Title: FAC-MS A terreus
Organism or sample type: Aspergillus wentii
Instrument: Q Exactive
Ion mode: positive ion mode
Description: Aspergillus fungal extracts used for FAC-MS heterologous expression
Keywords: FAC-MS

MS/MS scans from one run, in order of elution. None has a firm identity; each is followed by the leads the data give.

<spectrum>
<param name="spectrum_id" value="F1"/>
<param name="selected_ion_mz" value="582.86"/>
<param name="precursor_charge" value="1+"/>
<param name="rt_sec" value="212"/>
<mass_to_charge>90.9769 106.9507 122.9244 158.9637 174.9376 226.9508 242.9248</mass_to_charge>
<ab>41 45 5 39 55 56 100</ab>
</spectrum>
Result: Reads as inorganic or metal-containing ion. (p = 0.80)

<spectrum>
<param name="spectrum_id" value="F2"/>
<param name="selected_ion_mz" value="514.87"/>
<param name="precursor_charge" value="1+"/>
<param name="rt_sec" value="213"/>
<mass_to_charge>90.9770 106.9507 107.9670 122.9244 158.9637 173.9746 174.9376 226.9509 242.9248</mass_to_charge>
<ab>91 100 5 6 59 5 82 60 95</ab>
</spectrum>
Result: Reads as inorganic or metal-containing ion. (p = 0.80)

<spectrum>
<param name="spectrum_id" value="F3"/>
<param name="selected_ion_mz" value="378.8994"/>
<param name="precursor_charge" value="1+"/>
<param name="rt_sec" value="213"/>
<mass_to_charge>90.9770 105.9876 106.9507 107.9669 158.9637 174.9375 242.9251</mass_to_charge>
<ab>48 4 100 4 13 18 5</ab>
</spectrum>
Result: Reads as inorganic or metal-containing ion. (p = 0.80)

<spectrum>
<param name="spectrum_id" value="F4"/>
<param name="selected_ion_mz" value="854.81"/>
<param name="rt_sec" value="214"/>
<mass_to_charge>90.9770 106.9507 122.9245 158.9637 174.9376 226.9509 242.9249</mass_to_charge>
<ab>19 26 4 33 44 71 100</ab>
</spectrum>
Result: Reads as salt cluster ion (C12H12O24Na12K+). (p = 0.93)

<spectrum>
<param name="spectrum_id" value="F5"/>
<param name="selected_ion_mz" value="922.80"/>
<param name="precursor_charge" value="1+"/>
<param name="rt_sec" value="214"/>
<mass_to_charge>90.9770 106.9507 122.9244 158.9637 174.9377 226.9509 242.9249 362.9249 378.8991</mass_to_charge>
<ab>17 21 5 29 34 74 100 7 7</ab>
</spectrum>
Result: Reads as salt cluster ion (C13H9O22F6Na11K+). (p = 0.90)

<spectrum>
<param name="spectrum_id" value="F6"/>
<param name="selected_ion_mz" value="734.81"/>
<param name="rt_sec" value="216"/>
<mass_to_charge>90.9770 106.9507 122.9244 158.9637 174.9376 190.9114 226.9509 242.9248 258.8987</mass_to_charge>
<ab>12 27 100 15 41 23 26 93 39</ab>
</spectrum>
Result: Reads as salt cluster ion (C7H14O21P2Na7K2+). (p = 0.69)

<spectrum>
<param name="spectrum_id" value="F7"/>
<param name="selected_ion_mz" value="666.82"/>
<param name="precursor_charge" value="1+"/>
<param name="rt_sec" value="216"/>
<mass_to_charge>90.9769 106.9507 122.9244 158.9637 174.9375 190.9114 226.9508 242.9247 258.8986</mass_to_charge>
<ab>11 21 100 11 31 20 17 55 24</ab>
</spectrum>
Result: Reads as inorganic or metal-containing ion. (p = 0.80)

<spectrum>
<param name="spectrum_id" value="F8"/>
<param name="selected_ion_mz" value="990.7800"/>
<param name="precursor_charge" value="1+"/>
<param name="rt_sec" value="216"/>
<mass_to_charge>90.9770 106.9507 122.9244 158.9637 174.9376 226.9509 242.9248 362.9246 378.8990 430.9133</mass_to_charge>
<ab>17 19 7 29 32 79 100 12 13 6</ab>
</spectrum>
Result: Reads as salt cluster ion (C11H18O29P2Na12K+). (p = 0.63)

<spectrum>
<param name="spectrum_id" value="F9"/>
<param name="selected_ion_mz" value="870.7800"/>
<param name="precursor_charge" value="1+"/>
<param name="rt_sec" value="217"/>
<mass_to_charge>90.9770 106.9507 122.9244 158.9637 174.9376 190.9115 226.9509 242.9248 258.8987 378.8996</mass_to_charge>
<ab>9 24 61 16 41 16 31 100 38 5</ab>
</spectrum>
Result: Reads as salt cluster ion (C10H14O22Cl2Na12K+). (p = 0.51)

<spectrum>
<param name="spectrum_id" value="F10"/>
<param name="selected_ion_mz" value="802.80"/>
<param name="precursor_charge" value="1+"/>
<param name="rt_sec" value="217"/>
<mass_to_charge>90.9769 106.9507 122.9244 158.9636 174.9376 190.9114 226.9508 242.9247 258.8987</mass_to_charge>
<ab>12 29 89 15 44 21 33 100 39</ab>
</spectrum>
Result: Reads as salt cluster ion (C11H7O18F6Na8K2+). (p = 0.93)

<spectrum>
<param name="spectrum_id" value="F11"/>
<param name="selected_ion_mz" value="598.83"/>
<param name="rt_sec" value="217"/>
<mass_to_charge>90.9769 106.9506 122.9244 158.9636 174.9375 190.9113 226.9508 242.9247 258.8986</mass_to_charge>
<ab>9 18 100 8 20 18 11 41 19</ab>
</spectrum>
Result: Reads as inorganic or metal-containing ion. (p = 0.80)

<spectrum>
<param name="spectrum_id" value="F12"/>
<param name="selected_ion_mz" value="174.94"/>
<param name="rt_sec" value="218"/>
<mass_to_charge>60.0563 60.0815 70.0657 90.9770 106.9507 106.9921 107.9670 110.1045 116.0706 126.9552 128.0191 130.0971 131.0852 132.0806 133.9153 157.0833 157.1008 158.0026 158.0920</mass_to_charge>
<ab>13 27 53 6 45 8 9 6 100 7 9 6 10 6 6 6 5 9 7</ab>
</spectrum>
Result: Not annotated.

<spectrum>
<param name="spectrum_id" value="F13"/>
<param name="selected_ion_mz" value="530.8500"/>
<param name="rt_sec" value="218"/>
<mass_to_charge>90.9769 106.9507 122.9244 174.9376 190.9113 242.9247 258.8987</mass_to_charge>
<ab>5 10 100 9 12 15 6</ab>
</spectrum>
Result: Reads as inorganic or metal-containing ion. (p = 0.80)

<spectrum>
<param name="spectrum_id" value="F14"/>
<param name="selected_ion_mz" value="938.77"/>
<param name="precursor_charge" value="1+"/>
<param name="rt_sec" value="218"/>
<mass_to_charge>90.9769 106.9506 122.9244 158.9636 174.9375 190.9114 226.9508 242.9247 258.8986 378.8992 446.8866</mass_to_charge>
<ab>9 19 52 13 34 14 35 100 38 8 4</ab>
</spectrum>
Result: Reads as salt cluster ion (C13H13O26Na12K2+). (p = 0.73)

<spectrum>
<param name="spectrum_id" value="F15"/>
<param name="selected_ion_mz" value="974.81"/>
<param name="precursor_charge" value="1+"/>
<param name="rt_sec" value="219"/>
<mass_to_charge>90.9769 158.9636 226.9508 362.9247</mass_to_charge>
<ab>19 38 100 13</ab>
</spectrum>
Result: Reads as salt cluster ion (C14H10O24F6Na13+). (p = 0.88)

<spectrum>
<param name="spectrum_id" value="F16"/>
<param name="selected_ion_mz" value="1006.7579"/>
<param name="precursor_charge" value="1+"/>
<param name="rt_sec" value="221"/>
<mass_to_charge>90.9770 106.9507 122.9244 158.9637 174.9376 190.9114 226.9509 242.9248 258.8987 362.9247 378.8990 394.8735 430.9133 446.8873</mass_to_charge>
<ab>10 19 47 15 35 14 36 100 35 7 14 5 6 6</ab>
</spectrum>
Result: Reads as salt cluster ion (C11H18O29P2Na11K2+). (p = 0.53)

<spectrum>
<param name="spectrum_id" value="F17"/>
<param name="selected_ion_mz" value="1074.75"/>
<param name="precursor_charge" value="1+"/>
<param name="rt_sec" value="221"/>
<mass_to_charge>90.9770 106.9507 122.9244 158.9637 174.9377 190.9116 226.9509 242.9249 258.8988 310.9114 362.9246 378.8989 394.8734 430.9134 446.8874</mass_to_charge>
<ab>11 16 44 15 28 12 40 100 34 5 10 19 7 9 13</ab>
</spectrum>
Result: Reads as salt cluster ion (C12H19O31P2Na12K2+). (p = 0.64)

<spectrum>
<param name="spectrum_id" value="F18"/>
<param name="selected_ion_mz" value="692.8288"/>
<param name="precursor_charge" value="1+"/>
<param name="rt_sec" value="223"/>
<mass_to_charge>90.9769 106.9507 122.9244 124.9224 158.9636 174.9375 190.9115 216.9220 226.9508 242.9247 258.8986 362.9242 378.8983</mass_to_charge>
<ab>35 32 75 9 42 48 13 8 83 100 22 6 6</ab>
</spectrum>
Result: Reads as inorganic or metal-containing ion. (p = 0.65)

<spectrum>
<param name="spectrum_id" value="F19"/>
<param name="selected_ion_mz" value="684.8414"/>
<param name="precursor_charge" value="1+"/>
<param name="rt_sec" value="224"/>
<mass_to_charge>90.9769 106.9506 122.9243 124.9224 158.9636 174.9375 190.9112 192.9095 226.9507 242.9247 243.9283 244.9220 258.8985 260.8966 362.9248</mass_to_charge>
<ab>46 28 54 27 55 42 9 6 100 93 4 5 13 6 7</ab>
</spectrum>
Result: Reads as inorganic or metal-containing ion. (p = 0.80)

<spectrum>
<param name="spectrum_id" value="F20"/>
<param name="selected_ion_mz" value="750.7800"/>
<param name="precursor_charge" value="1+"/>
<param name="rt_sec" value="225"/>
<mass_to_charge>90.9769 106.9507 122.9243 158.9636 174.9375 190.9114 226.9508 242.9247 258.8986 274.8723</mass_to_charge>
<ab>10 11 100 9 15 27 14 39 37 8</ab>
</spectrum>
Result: Reads as salt cluster ion (C8H12O18Cl2Na9K2+). (p = 0.53)

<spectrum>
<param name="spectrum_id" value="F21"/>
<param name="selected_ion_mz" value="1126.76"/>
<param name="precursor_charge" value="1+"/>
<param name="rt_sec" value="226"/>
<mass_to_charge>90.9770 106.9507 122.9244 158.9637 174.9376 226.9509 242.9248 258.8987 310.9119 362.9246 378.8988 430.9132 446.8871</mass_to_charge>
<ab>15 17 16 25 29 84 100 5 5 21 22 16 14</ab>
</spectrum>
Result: Reads as salt cluster ion (C16O16F24Na8K+). (p = 0.71)

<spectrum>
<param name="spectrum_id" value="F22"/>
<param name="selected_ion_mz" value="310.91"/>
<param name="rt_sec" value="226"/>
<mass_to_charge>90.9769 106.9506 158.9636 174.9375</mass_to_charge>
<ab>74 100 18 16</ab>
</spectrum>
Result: Reads as inorganic or metal-containing ion. (p = 0.80)
